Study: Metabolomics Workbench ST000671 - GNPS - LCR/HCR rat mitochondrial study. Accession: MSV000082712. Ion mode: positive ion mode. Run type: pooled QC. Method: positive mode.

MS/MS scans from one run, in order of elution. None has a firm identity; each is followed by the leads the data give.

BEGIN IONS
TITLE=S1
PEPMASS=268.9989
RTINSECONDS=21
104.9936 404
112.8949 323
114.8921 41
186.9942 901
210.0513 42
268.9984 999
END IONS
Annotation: Reads as salt cluster ion (C6H9O6Na4+).

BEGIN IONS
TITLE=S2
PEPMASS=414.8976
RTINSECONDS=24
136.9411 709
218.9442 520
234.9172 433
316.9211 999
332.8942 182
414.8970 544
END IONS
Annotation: Likely inorganic or metal-containing ion.

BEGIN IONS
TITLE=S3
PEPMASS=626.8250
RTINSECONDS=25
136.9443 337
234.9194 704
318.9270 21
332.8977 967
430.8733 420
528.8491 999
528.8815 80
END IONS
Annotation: Likely inorganic or metal-containing ion.

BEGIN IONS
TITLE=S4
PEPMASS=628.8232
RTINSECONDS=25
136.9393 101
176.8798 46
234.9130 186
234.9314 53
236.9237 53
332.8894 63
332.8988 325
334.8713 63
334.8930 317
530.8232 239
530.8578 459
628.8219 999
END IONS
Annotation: Likely inorganic or metal-containing ion. A better scan would help confirm this.

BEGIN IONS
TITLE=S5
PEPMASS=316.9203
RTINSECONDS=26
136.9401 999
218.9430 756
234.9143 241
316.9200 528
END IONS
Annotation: Reads as salt cluster ion (C4H9O8PNaK2+).

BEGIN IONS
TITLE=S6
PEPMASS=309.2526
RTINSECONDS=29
208.1667 110
236.1632 390 C14H22NO2+ (C4H11N lost)
248.9459 180
309.2529 999 C18H33N2O2+ (precursor)
END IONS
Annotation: Best ion formula, uncertain: C18H33N2O2+.

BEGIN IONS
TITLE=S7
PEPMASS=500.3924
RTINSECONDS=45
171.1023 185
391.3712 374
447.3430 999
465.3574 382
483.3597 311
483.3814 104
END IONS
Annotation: Neutral losses: H2O + NH3 to 465.3574. Small ions: 171.1023 C9H15O3+.

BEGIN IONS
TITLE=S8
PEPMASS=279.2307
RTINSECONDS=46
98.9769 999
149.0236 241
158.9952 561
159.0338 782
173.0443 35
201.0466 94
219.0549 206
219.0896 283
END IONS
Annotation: Best ion formula, uncertain: C18H31O2+. This spectrum alone may not be enough to confirm it. Some main peaks are unassigned, so the spectrum may be mixed.

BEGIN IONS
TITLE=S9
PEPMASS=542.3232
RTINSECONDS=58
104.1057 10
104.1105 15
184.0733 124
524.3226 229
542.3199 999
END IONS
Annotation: Composition C28H49NO7P+; not identified further.

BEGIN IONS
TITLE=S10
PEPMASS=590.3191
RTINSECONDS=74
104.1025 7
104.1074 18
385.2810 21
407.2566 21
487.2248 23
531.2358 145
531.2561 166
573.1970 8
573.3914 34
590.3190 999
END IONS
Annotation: Best ion formula, uncertain: C30H50NNaO7P+.

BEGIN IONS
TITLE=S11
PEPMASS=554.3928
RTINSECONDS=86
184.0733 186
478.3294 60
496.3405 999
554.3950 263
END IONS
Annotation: Ranked ion formulas (unconfirmed): C33H52N3O4+ (88% of fragment height).

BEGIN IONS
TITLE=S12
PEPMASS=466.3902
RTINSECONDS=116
88.1119 48
389.3386 56
403.3527 999
413.3267 69
413.3494 379
413.3652 69
431.3499 517 C28H47O3+ (H2O + NH3 lost)
449.3612 461 C28H49O4+ (NH3 lost)
END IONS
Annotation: Composition C28H52NO4+; not identified further.

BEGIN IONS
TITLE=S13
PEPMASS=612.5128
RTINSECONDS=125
137.1329 55 C10H17+
169.1217 37
289.2564 27
315.2523 38
391.3584 21
405.3758 98 C27H49O2+
435.3370 45
435.3551 65
471.2844 23
481.3788 24
487.0531 24
530.3662 25
552.3264 38
559.4681 347 C36H63O4+ (2 H2O + NH3 lost)
559.5128 25
577.4780 858
595.4893 999 C36H67O6+ (NH3 lost)
612.5103 40
END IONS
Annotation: C36H70NO6+; most likely C36H66O6 as [M+NH4]+. No structure assigned.

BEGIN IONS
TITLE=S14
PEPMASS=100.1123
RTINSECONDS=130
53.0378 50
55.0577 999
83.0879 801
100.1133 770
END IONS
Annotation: Best ion formula, uncertain: C6H14N+. A better scan would help confirm this.

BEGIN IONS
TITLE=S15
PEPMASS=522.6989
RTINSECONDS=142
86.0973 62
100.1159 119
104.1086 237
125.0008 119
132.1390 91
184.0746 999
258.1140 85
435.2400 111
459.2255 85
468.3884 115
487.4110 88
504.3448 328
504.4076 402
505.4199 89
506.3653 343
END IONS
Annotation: Small ions: 132.1390 C7H18NO+, 86.0973 C5H12N+.

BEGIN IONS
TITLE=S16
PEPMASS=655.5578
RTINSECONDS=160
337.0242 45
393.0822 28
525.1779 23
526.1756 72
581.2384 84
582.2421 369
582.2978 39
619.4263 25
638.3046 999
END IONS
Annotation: Best ion formula, uncertain: C38H75N2O6+. Another ion of the same compound would help confirm this. Some main peaks are unassigned, so the spectrum may be mixed.

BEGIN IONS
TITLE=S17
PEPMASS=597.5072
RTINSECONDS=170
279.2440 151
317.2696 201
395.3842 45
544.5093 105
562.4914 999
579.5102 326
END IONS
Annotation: Best ion formula, uncertain: C36H69O6+. Another ion of the same compound would help confirm this.

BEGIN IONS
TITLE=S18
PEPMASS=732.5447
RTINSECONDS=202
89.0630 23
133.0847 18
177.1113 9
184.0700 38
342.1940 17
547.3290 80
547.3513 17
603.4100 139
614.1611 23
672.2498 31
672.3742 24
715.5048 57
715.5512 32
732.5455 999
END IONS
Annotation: Best ion formula, uncertain: C36H78NO13+. This spectrum alone may not be enough to confirm it.

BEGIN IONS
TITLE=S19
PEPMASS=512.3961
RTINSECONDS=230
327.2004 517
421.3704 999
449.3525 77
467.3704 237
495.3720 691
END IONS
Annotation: Ranked ion formulas (unconfirmed): C35H50N3+ (92% of fragment height). Neutral losses: NH3 to 495.3720.

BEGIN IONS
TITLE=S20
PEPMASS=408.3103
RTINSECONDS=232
113.1322 44 C8H17+
149.0234 565 C8H5O3+
167.0329 212 C8H7O4+
261.1436 82
279.1597 160 C16H23O4+
391.2836 999 C24H39O4+ (NH3 lost)
END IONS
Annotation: C24H42NO4+; most likely C24H38O4 as [M+NH4]+. No structure assigned. Class: Benzene and substituted derivatives.
Candidates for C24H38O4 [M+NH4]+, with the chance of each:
- Bis(2-ethylhexyl) terephthalate, CCCCC(CC)COC(=O)c1ccc(C(=O)OCC(CC)CCCC)cc1 0.30
- bis(2-ethylhexyl) benzene-1,3-dicarboxylate, CCCCC(CC)COC(=O)c1cccc(C(=O)OCC(CC)CCCC)c1 0.09
- dioctyl benzene-1,4-dicarboxylate, CCCCCCCCOC(=O)c1ccc(C(=O)OCCCCCCCC)cc1 0.06
- bis(6-methylheptyl) benzene-1,3-dicarboxylate, CC(C)CCCCCOC(=O)c1cccc(C(=O)OCCCCCC(C)C)c1 0.04
- dioctyl benzene-1,3-dicarboxylate, CCCCCCCCOC(=O)c1cccc(C(=O)OCCCCCCCC)c1 0.04
- other 0.47

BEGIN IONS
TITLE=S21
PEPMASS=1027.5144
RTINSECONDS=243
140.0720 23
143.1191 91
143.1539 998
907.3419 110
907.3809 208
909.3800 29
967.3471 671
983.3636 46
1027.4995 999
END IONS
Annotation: Small ions: 143.1539 C8H19N2+, 143.1191 C7H15N2O+.

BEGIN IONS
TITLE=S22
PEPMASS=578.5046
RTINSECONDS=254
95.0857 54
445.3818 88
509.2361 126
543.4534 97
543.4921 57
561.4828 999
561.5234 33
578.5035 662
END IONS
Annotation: Neutral losses: NH3 to 561.4828. Small ions: 95.0857 C7H11+.

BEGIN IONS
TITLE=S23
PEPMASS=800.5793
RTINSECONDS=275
184.0730 251 C5H15NO4P+
392.2896 52
782.5673 999 C44H81NO8P+ (H2O lost)
800.5793 977 C44H83NO9P+ (precursor)
END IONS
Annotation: Best ion formula, uncertain: C44H83NO9P+. Another ion of the same compound would help confirm this.

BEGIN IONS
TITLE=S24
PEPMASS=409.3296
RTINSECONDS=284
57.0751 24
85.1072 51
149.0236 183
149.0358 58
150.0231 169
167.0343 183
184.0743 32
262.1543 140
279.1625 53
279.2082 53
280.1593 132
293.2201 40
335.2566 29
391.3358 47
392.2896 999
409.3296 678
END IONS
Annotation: Ranked ion formulas (unconfirmed): C25H45O4+ (47% of fragment height). Top candidate: [M+H]+ of C25H44O4.

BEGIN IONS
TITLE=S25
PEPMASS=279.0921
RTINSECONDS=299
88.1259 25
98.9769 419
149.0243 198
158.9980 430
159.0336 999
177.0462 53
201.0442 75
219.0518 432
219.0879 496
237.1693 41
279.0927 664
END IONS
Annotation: Likely metal adduct ion.
